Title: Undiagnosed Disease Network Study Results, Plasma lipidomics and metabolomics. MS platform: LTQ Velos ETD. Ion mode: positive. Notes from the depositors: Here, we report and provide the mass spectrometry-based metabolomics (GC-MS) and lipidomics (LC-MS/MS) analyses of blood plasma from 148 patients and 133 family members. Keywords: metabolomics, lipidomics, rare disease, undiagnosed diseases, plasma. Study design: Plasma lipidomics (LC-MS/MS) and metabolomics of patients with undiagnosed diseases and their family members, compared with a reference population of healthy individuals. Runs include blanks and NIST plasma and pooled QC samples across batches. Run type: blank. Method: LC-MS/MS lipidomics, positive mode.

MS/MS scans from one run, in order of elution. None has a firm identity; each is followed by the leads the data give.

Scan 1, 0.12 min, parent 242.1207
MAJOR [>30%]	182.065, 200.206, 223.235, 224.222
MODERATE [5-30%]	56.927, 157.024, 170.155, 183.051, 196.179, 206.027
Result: Ion formula probably C12H20NO2S+. This scan alone may not settle the call. Some main peaks are unassigned, so the spectrum may be mixed.

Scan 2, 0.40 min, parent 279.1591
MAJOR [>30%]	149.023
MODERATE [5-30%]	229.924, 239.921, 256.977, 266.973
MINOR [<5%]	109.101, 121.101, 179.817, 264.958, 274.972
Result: Likely formula C16H22O4 ([M+H]+, ion C16H23O4+). Likely class: Benzene and substituted derivatives.
Peak assignments: 109.101: C8H13+ (loss of C8H10O4) | 149.023: C8H5O3+ (loss of C8H18O)
Candidates for C16H22O4 [M+H]+, with the chance of each: Dibutyl phthalate, CCCCOC(=O)c1ccccc1C(=O)OCCCC: 0.30 | Diisobutyl phthalate, CC(C)COC(=O)c1ccccc1C(=O)OCC(C)C: 0.08 | MEHP, CCCCC(CC)COC(=O)c1ccccc1C(=O)O: 0.05 | Octyl hydrogen phthalate, CCCCCCCCOC(=O)c1ccccc1C(=O)O: 0.05 | not listed: 0.52

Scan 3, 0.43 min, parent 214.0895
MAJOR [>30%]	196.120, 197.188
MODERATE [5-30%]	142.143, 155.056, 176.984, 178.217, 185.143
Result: Ion formula probably C10H16NO2S+. This scan alone may not settle the call. Some main peaks are unassigned, so the spectrum may be mixed.

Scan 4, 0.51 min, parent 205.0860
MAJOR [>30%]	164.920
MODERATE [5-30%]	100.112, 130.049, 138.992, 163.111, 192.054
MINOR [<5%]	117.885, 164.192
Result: Likely inorganic or metal-containing ion. This scan alone may not settle the call.

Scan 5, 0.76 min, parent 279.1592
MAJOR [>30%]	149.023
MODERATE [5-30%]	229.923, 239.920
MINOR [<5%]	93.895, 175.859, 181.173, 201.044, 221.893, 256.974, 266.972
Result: Likely formula C16H22O4 ([M+H]+, ion C16H23O4+). Likely class: Benzene and substituted derivatives. This scan alone may not settle the call.
Peak assignments: 149.023: C8H5O3+ (loss of C8H18O)
Candidates for C16H22O4 [M+H]+, with the chance of each: Dibutyl phthalate, CCCCOC(=O)c1ccccc1C(=O)OCCCC: 0.29 | Diisobutyl phthalate, CC(C)COC(=O)c1ccccc1C(=O)OCC(C)C: 0.09 | MEHP, CCCCC(CC)COC(=O)c1ccccc1C(=O)O: 0.06 | Octyl hydrogen phthalate, CCCCCCCCOC(=O)c1ccccc1C(=O)O: 0.04 | not listed: 0.52

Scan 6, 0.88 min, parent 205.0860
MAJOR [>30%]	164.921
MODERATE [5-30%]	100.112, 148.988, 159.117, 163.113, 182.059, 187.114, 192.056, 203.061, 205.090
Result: Ion formula probably C12H13O3+. This scan alone may not settle the call.

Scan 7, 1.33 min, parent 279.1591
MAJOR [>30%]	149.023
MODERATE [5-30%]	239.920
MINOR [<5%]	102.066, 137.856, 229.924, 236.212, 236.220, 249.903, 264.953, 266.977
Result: Likely formula C16H22O4 ([M+H]+, ion C16H23O4+). Likely class: Benzene and substituted derivatives. This scan alone may not settle the call.
Peak assignments: 149.023: C8H5O3+ (loss of C8H18O)
Candidates for C16H22O4 [M+H]+, with the chance of each: Dibutyl phthalate, CCCCOC(=O)c1ccccc1C(=O)OCCCC: 0.30 | Diisobutyl phthalate, CC(C)COC(=O)c1ccccc1C(=O)OCC(C)C: 0.10 | MEHP, CCCCC(CC)COC(=O)c1ccccc1C(=O)O: 0.07 | Octyl hydrogen phthalate, CCCCCCCCOC(=O)c1ccccc1C(=O)O: 0.05 | not listed: 0.48

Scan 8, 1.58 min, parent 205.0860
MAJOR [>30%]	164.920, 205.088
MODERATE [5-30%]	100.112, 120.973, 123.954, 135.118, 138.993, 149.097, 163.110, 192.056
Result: Likely inorganic or metal-containing ion. This scan alone may not settle the call.

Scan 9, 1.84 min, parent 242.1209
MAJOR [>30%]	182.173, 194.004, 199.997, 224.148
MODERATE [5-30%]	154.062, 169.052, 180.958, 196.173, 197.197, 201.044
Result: Ion formula probably C12H20NO2S+. This scan alone may not settle the call. Some main peaks are unassigned, so the spectrum may be mixed.

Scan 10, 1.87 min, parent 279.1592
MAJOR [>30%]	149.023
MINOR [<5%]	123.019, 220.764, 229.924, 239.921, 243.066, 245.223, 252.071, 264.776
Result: Likely formula C16H22O4 ([M+H]+, ion C16H23O4+). Likely class: Benzene and substituted derivatives.
Peak assignments: 149.023: C8H5O3+ (loss of C8H18O)
Candidates for C16H22O4 [M+H]+, with the chance of each: Dibutyl phthalate, CCCCOC(=O)c1ccccc1C(=O)OCCCC: 0.30 | Diisobutyl phthalate, CC(C)COC(=O)c1ccccc1C(=O)OCC(C)C: 0.08 | MEHP, CCCCC(CC)COC(=O)c1ccccc1C(=O)O: 0.05 | Octyl hydrogen phthalate, CCCCCCCCOC(=O)c1ccccc1C(=O)O: 0.05 | not listed: 0.52

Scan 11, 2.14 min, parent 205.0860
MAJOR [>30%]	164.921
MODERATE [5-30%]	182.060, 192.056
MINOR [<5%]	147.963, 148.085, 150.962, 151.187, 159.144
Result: Likely inorganic or metal-containing ion. This scan alone may not settle the call.

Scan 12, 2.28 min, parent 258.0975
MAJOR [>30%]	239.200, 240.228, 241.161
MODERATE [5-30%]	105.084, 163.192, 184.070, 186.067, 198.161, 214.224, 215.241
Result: Unknown.

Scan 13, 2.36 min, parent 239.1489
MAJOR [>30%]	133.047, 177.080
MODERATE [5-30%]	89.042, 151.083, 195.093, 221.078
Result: Ion formula C10H23O6+; adduct and structure open. This scan alone may not settle the call. Some main peaks are unassigned, so the spectrum may be mixed.

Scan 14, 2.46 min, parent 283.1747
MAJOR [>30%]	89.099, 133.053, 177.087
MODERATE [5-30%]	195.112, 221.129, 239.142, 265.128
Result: Ion formula C12H27O7+; adduct and structure open. This scan alone may not settle the call. Some main peaks are unassigned, so the spectrum may be mixed.

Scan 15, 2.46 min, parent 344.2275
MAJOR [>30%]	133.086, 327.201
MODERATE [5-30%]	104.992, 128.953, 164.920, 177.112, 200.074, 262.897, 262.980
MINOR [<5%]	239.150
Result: Likely heptaethylene glycol, OCCOCCOCCOCCOCCOCCOCCO (C14H30O8, [M+NH4]+). This scan alone may not settle the call.
Peak assignments: 133.086: C6H13O3+ (*CCOCCOCCO) | 177.112: C8H17O4+ (*CCOCCOCCOCCO) | 239.150: C10H23O6+ (*OCCOCCOCCOCCOCCO) | 327.201: C14H31O8+ (loss of NH3)
Candidates for C14H30O8 [M+NH4]+, with the chance of each: heptaethylene glycol, OCCOCCOCCOCCOCCOCCOCCO: 0.86 | not listed: 0.14

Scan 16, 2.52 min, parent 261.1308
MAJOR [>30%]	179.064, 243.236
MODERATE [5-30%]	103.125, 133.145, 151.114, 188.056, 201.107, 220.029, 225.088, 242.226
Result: Ion formula probably C10H22NaO6+. This ion alone may not settle the call. Some main peaks are unassigned, so the spectrum may be mixed.

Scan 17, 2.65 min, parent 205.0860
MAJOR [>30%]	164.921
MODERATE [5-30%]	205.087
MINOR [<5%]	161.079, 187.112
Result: Likely inorganic or metal-containing ion. This scan alone may not settle the call.

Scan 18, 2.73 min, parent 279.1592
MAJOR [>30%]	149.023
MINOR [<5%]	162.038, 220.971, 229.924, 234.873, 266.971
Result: Likely formula C16H22O4 ([M+H]+, ion C16H23O4+). Likely class: Benzene and substituted derivatives.
Peak assignments: 149.023: C8H5O3+ (loss of C8H18O)
Candidates for C16H22O4 [M+H]+, with the chance of each: Dibutyl phthalate, CCCCOC(=O)c1ccccc1C(=O)OCCCC: 0.30 | Diisobutyl phthalate, CC(C)COC(=O)c1ccccc1C(=O)OCC(C)C: 0.08 | MEHP, CCCCC(CC)COC(=O)c1ccccc1C(=O)O: 0.05 | Octyl hydrogen phthalate, CCCCCCCCOC(=O)c1ccccc1C(=O)O: 0.05 | not listed: 0.52

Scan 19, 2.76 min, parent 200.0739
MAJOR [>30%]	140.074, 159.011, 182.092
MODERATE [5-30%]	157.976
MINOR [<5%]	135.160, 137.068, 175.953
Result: Ion formula probably C9H14NO2S+. This scan alone may not settle the call. Some main peaks are unassigned, so the spectrum may be mixed.

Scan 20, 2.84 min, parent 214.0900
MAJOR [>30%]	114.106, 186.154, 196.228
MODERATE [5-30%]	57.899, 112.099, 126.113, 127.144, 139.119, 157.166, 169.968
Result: Ion formula probably C10H16NO2S+. This scan alone may not settle the call.

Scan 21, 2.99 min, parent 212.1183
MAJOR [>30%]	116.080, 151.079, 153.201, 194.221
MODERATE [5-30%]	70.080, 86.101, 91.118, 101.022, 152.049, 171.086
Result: Ion formula probably C13H14N3+. This scan alone may not settle the call. Some main peaks are unassigned, so the spectrum may be mixed.

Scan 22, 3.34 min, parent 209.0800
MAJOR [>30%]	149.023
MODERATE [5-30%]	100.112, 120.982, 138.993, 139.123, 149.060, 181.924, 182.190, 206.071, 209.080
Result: Ion formula probably C11H13O4+.

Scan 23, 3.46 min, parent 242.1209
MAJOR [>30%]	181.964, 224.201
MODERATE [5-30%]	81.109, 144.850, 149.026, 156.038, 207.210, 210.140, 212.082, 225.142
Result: Ion formula probably C12H20NO2S+. This scan alone may not settle the call. Some main peaks are unassigned, so the spectrum may be mixed.

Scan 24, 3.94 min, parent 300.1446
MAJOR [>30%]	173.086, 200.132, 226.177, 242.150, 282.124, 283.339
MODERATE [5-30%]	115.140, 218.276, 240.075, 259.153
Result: Ion formula probably C14H22NO6+. This scan alone may not settle the call.

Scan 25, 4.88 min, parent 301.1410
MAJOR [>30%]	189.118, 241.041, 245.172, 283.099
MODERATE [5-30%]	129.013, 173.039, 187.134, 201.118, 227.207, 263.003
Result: Ion formula C16H22NaO4+; adduct and structure open. This ion alone may not settle the call.

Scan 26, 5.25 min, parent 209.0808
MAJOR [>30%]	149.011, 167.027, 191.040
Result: Likely calcium adduct ion: CaC5H17N2O4+. This scan alone may not settle the call.

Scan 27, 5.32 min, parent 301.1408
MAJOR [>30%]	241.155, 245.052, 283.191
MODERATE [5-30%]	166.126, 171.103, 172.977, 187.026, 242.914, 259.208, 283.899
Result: [M+Na]+ of C16H22O4; a weak lead is Dibutyl phthalate, CCCCOC(=O)c1ccccc1C(=O)OCCCC or something close to it.

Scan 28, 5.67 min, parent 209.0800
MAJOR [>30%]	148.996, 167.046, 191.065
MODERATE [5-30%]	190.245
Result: Ion formula probably C11H13O4+. Some main peaks are unassigned, so the spectrum may be mixed.

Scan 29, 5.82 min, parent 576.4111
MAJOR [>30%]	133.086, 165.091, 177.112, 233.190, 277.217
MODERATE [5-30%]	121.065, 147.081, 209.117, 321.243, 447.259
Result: Tentatively Anapoe-X-114, CC(C)(C)CC(C)(C)c1ccc(OCCOCCOCCOCCOCCOCCOCCOCCO)cc1 (C30H54O9, [M+NH4]+). Likely class: Benzene and substituted derivatives.
Peak assignments: 121.065: C8H9O+ | 133.086: C6H13O3+ | 147.081: C10H11O+ | 165.091: C10H13O2+ | 177.112: C8H17O4+ | 209.117: C12H17O3+ | 233.190: C16H25O+ | 277.217: C18H29O2+ | 447.259: C22H39O9+ (loss of C8H19N)
Candidates for C30H54O9 [M+NH4]+, with the chance of each: Anapoe-X-114, CC(C)(C)CC(C)(C)c1ccc(OCCOCCOCCOCCOCCOCCOCCOCCO)cc1: 0.61 | not listed: 0.39

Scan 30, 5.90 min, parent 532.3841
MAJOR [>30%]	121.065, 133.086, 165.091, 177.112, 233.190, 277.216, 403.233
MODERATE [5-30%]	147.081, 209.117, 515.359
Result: Likely CC(C)(C)CC(C)(C)c1ccc(OCCOCCOCCOCCOCCOCCOCCO)cc1 (C28H50O8, [M+NH4]+). Likely class: Benzene and substituted derivatives.
Peak assignments: 121.065: C8H9O+ | 147.081: C10H11O+ | 165.091: C10H13O2+ | 209.117: C12H17O3+ | 233.190: C16H25O+ (*CCOc1ccc(C(C)(C)CC(C)(C)C)cc1) | 277.216: C18H29O2+ (*CCOCCOc1ccc(C(C)(C)CC(C)(C)C)cc1) | 403.233: C20H35O8+ (*c1ccc(OCCOCCOCCOCCOCCOCCOCCO)cc1) | 515.359: C28H51O8+ (loss of NH3)
Candidates for C28H50O8 [M+NH4]+, with the chance of each: CC(C)(C)CC(C)(C)c1ccc(OCCOCCOCCOCCOCCOCCOCCO)cc1: 0.74 | not listed: 0.26
